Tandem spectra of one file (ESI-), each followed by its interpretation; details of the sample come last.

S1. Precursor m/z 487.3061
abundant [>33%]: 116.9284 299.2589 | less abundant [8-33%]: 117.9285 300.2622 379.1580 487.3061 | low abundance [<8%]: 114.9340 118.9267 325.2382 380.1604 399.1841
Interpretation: Composition C29H43O6-; not identified further. A better scan would help confirm this. Some main peaks are unassigned, so the spectrum may be mixed.

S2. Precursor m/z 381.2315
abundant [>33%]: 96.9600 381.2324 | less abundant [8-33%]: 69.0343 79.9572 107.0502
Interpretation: Tentatively 2-(2-tetradecoxyethoxy)ethyl hydrogen sulfate, CCCCCCCCCCCCCCOCCOCCOS(=O)(=O)O or a related isomer (C18H38O6S, [M-H]-).
Candidates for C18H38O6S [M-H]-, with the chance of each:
2-(2-tetradecoxyethoxy)ethyl hydrogen sulfate, CCCCCCCCCCCCCCOCCOCCOS(=O)(=O)O, p=0.57
not listed, p=0.43
Assigned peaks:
381.2324 = precursor
107.0502 = C7H7O-
96.9600 = HO4S-
69.0343 = C4H5O-

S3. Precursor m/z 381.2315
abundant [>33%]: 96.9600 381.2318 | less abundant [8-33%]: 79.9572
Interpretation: Tentatively 2-(2-tetradecoxyethoxy)ethyl hydrogen sulfate, CCCCCCCCCCCCCCOCCOCCOS(=O)(=O)O or a related isomer (C18H38O6S, [M-H]-). Class: Organic sulfuric acids and derivatives.
Candidates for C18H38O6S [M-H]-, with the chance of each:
2-(2-tetradecoxyethoxy)ethyl hydrogen sulfate, CCCCCCCCCCCCCCOCCOCCOS(=O)(=O)O, p=0.60
not listed, p=0.40
Assigned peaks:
381.2318 = precursor
96.9600 = HO4S-

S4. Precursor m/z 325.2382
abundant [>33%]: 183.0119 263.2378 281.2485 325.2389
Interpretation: C19H33O4-; most likely C19H34O4 as [M-H]-. No structure assigned.

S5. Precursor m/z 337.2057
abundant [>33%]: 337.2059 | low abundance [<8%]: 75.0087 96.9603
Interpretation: C16H33O5S-; most likely C16H34O5S as [M-H]-. No structure assigned. A better scan would help confirm this.
Candidates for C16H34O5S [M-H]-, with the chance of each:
16-hydroxyhexadecyl hydrogen sulfate, O=S(=O)(O)OCCCCCCCCCCCCCCCCO, p=0.13
2-tetradecoxyethyl hydrogen sulfate, CCCCCCCCCCCCCCOCCOS(=O)(=O)O, p=0.03
CCCCCCCCCCCCCCC(O)COS(=O)(=O)O (in silico), p=0.03
not listed, p=0.81
Assigned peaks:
337.2059 = precursor
96.9603 = HO4S-
75.0087 = C2H3O3-

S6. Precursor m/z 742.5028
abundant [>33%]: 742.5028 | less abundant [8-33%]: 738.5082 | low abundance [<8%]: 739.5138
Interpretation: Best ion formula, uncertain: C40H73NO9P-. A better scan would help confirm this.

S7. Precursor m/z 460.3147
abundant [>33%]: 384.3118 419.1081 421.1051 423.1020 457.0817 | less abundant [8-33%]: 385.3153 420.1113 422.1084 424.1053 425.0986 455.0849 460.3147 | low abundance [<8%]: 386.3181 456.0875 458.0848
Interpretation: Composition C28H43O5-; not identified further. The selected precursor is its M+1 isotope peak.

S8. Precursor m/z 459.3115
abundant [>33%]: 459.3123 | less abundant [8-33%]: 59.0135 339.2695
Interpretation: C28H43O5-; most likely C28H44O5 as [M-H]-. No structure assigned. A better scan would help confirm this.
Candidates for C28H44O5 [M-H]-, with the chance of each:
C=C1C(=CC=C2CCCC3(C)C2CCC3C(C)C(CCC(C)(C)O)C(=O)O)CC(O)CC1O, p=0.07
CCCCCCCCC=CCCCCCCCC=C1CC(C=C2CCOC2=O)(CO)OC1=O, p=0.06
C=C1CCC(O)CC1=CC=C1CCCC2(C)C1CCC2C(C)C(CC(O)C(C)(C)O)C(=O)O, p=0.03
C=C1C(=CC=C2CCCC3(C)C2CCC3C(C)C(CC(O)C(C)C)C(=O)O)CC(O)CC1O, p=0.03
not listed, p=0.81
Assigned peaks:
459.3123 = precursor
339.2695 = C24H35O-
59.0135 = C2H3O2-

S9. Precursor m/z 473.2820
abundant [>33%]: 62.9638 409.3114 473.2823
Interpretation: Best ion formula, uncertain: C28H42O4P-.

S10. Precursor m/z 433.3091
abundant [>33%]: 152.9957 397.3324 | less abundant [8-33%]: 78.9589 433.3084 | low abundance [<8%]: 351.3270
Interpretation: Best ion formula, uncertain: C24H46ClO4-.
Assigned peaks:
433.3084 = precursor
397.3324 = C24H45O4- loss of HCl
351.3270 = C23H43O2- loss of CH3ClO2
152.9957 = C4H6ClO4-
78.9589 = CClO2-

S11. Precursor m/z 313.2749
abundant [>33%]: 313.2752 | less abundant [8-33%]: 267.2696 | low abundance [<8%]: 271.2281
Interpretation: Composition C19H37O3-; not identified further.
Assigned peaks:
313.2752 = precursor
271.2281 = C16H31O3- loss of C3H6
267.2696 = C18H35O- loss of CH2O2

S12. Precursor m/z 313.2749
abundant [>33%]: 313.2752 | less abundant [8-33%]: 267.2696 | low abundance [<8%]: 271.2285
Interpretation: Composition C19H37O3-; not identified further.
Assigned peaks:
313.2752 = precursor
271.2285 = C16H31O3- loss of C3H6
267.2696 = C18H35O- loss of CH2O2

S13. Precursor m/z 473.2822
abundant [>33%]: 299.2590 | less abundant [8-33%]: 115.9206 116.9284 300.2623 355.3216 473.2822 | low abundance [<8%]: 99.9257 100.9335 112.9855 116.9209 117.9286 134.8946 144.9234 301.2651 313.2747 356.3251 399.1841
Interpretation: Composition C28H42O4P-; not identified further. A better scan would help confirm this.

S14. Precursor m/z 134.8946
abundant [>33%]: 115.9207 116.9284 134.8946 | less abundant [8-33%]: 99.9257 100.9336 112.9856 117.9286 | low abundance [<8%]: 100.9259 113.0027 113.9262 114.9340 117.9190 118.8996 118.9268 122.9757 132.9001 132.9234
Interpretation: Reads as inorganic or metal-containing ion.

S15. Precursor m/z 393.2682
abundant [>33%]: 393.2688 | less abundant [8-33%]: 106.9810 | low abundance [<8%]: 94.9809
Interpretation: C20H41O5S-; most likely C20H42O5S as [M-H]-. No structure assigned.
Candidates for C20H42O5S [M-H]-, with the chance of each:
2-(2-hexadecoxyethoxy)ethanesulfonic acid, CCCCCCCCCCCCCCCCOCCOCCS(=O)(=O)O, p=0.18
not listed, p=0.82
Assigned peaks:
393.2688 = precursor
106.9810 = C2H3O3S-
94.9809 = CH3O3S-

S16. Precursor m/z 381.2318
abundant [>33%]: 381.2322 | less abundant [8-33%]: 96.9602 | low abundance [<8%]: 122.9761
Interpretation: C18H37O6S-; most likely C18H38O6S as [M-H]-. No structure assigned.
Candidates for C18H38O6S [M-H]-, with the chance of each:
2-(2-tetradecoxyethoxy)ethyl hydrogen sulfate, CCCCCCCCCCCCCCOCCOCCOS(=O)(=O)O, p=0.30
not listed, p=0.70
Assigned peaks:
381.2322 = precursor
122.9761 = C2H3O4S-
96.9602 = HO4S-

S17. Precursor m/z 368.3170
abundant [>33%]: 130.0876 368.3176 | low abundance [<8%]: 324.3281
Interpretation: C22H42NO3-; most likely C22H43NO3 as [M-H]-. No structure assigned.
Candidates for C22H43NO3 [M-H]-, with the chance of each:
Leu-C16:0, CCCCCCCCCCCCCCCC(=O)NC(CC(C)C)C(=O)O, p=0.30
N-Palmitoyl isoleucine, CCCCCCCCCCCCCCCC(=O)NC(C(=O)O)C(C)CC, p=0.13
6-(hexadecanoylamino)hexanoic acid, CCCCCCCCCCCCCCCC(=O)NCCCCCC(=O)O, p=0.04
not listed, p=0.53
Assigned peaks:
368.3176 = precursor
324.3281 = C21H42NO- loss of CO2
130.0876 = C6H12NO2-

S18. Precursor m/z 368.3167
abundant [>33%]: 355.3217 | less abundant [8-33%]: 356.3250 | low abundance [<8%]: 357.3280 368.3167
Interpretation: Composition C22H42NO3-; not identified further. A better scan would help confirm this. Some main peaks are unassigned, so the spectrum may be mixed.

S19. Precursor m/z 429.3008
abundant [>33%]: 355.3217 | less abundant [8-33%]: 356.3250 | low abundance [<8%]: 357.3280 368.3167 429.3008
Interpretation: Best ion formula, uncertain: C27H41O4-. Some main peaks are unassigned, so the spectrum may be mixed.

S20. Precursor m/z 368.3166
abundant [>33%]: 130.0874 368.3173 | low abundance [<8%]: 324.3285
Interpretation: Tentatively Leu-C16:0, CCCCCCCCCCCCCCCC(=O)NC(CC(C)C)C(=O)O or a related isomer (C22H43NO3, [M-H]-). Class: Carboxylic acids and derivatives.
Candidates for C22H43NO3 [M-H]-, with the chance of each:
Leu-C16:0, CCCCCCCCCCCCCCCC(=O)NC(CC(C)C)C(=O)O, p=0.51
N-Palmitoyl isoleucine, CCCCCCCCCCCCCCCC(=O)NC(C(=O)O)C(C)CC, p=0.14
6-(hexadecanoylamino)hexanoic acid, CCCCCCCCCCCCCCCC(=O)NCCCCCC(=O)O, p=0.09
2-(hexadecanoylamino)hexanoic acid, CCCCCCCCCCCCCCCC(=O)NC(CCCC)C(=O)O, p=0.04
not listed, p=0.22
Assigned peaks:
368.3173 = precursor
130.0874 = C6H12NO2-

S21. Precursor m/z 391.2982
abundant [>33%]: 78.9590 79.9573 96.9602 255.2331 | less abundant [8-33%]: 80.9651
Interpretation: Best ion formula, uncertain: C22H44ClO3-. Another ion of the same compound would help confirm this.

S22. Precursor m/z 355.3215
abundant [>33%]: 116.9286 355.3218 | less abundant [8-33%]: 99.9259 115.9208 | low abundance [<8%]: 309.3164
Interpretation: Best ion formula, uncertain: C22H43O3-.
